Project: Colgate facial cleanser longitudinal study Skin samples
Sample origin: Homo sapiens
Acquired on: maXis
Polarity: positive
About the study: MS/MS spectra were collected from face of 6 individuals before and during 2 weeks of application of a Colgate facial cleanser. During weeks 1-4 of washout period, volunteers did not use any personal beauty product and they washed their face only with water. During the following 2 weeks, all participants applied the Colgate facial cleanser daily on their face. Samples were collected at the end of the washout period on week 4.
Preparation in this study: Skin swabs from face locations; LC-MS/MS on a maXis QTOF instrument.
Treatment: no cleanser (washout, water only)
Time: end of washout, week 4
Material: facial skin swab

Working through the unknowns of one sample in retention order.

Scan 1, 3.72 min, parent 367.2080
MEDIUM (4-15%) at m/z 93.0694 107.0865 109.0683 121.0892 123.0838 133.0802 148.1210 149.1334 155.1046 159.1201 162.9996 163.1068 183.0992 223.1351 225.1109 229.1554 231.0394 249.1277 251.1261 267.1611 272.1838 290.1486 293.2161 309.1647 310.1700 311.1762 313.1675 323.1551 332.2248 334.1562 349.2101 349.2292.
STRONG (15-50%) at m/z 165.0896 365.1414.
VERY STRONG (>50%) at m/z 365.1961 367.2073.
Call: Fragments with one fitting formula: 163.1068 C6H15N2O3+, 149.1334 C11H17+, 107.0865 C8H11+, 93.0694 C7H9+.

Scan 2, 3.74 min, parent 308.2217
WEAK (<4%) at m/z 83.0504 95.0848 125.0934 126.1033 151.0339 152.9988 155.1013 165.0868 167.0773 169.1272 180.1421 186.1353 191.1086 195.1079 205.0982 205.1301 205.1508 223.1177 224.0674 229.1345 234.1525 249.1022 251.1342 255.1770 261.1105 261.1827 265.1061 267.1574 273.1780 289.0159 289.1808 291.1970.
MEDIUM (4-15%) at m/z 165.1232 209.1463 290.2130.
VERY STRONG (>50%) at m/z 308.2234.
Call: The ion is C18H30NO3+.

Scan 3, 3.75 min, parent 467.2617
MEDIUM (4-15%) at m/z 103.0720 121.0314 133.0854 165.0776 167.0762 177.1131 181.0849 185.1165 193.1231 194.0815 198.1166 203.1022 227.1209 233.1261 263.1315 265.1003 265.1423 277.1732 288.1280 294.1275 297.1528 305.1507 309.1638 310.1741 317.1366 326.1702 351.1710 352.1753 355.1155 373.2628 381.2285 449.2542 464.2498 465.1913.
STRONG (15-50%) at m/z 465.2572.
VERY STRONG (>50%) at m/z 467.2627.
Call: Tentative composition C23H40NaO8+. This spectrum alone may not be enough to confirm it.
